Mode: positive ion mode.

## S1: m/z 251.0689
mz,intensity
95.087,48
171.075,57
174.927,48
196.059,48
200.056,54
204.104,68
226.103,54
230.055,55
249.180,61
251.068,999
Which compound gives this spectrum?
Ion formula probably C14H12NaO3+. This ion alone may not settle the call. It comes off at 6.0 min.

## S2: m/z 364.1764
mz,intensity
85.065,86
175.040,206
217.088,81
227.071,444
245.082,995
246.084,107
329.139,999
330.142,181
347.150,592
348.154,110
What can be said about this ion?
[M+NH4]+ of C19H22O6; a weak lead is CC(C)CC(=O)OC1C(O)c2c(ccc3ccc(=O)oc23)OC1(C)C or something close to it. It comes off at 5.9 min.
Structure candidates for C19H22O6 [M+NH4]+, most likely first: CC(C)CC(=O)OC1C(O)c2c(ccc3ccc(=O)oc23)OC1(C)C: 0.34 | CC(C)CC(=O)OC1c2c(ccc3ccc(=O)oc23)OC(C)(C)C1O: 0.08 | CCC(C)C(=O)OC1C(O)c2c(ccc3ccc(=O)oc23)OC1(C)C: 0.06 | CCC(C)C(=O)OC1c2c(ccc3ccc(=O)oc23)OC(C)(C)C1O: 0.03 | not listed: 0.49
Peaks: m/z 347.150 C19H23O6+ | m/z 329.139 C19H21O5+ | m/z 245.082 C14H13O4+ | m/z 175.040 C10H7O3+ | m/z 85.065 C5H9O+

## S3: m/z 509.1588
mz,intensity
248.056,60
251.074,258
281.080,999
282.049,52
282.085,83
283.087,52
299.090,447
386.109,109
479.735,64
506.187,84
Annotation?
C29H26NaO7+; most likely C29H26O7 as [M+Na]+. No structure assigned. This scan alone may not settle the call. It comes off at 6.0 min.

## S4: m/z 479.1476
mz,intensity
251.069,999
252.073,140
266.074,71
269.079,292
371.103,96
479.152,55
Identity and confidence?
The ion is C28H24NaO6+. This scan alone may not settle the call. It comes off at 6.0 min.
Peaks: m/z 479.152 C28H24NaO6+ (precursor) | m/z 371.103 C25H16NaO2+

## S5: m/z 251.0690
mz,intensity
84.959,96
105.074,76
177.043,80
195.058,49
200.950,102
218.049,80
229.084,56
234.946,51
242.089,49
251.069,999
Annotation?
The ion is C14H12NaO3+. This ion alone may not settle the call. It comes off at 6.0 min.

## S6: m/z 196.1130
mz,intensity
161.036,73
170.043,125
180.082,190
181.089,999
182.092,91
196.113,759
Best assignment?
Ion formula probably C14H14N+. May be an in-source fragment. It comes off at 5.8 min.
Peaks: m/z 196.113 C14H14N+ (precursor) | m/z 180.082 C13H10N+

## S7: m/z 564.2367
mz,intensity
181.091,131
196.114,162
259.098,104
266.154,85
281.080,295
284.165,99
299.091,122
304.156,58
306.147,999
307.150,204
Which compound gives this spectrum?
Tentative formulas, best first: C35H34NO6+, score 0.14. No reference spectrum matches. It comes off at 5.8 min.

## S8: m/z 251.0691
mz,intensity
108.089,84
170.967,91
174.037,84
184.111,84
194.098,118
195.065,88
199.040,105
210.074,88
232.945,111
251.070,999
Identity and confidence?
Ion formula probably C14H12NaO3+. This ion alone may not settle the call. It comes off at 5.9 min.

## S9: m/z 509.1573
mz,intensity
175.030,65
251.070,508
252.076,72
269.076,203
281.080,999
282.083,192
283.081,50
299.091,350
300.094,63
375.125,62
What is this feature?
C29H26NaO7+; most likely C29H26O7 as [M+Na]+. No structure assigned. This scan alone may not settle the call. It comes off at 5.9 min.
Peaks: m/z 375.125 C23H19O5+

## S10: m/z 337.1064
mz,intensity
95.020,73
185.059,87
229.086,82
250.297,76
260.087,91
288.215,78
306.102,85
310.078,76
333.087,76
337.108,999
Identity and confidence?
Ion formula probably C18H18NaO5+. This ion alone may not settle the call. It comes off at 6.0 min.

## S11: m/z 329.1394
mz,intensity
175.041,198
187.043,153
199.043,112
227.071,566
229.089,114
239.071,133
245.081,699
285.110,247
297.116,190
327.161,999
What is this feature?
Ion formula probably C19H21O5+. It comes off at 6.0 min.

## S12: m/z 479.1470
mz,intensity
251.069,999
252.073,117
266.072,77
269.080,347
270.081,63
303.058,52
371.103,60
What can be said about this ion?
The ion is C28H24NaO6+. This scan alone may not settle the call. It comes off at 6.0 min.
Peaks: m/z 371.103 C25H16NaO2+

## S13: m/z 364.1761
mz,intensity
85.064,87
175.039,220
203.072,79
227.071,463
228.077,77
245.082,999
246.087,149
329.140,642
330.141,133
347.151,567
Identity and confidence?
[M+NH4]+ of C19H22O6; a weak lead is CC(C)CC(=O)OC1C(O)c2c(ccc3ccc(=O)oc23)OC1(C)C or something close to it. It comes off at 5.9 min.
Structure candidates for C19H22O6 [M+NH4]+, most likely first: CC(C)CC(=O)OC1C(O)c2c(ccc3ccc(=O)oc23)OC1(C)C: 0.34 | CC(C)CC(=O)OC1c2c(ccc3ccc(=O)oc23)OC(C)(C)C1O: 0.08 | CCC(C)C(=O)OC1C(O)c2c(ccc3ccc(=O)oc23)OC1(C)C: 0.06 | CCC(C)C(=O)OC1c2c(ccc3ccc(=O)oc23)OC(C)(C)C1O: 0.03 | not listed: 0.49
Peaks: m/z 347.151 C19H23O6+ | m/z 329.140 C19H21O5+ | m/z 245.082 C14H13O4+ | m/z 203.072 C12H11O3+ | m/z 175.039 C10H7O3+ | m/z 85.064 C5H9O+

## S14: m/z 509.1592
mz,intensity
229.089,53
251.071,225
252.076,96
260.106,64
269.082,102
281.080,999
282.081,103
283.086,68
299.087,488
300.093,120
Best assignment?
C29H26NaO7+; most likely C29H26O7 as [M+Na]+. No structure assigned. This scan alone may not settle the call. It comes off at 6.0 min.
Peaks: m/z 269.082 C16H13O4+ | m/z 251.071 C16H11O3+

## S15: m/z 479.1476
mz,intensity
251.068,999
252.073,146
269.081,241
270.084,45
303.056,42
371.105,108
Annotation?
The ion is C28H24NaO6+. This scan alone may not settle the call. It comes off at 6.0 min.
Peaks: m/z 251.068 C14H12NaO3+

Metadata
Species: Citrus sinensis
Acquired on: maXis 4G
Preparation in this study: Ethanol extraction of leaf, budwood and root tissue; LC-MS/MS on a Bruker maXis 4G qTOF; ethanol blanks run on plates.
This injection: disease rating: 1; extract: ethanol; material: Roots; setting: orchard grove; genotype: rootstock Swingle; strain: Hamlin scion
Project: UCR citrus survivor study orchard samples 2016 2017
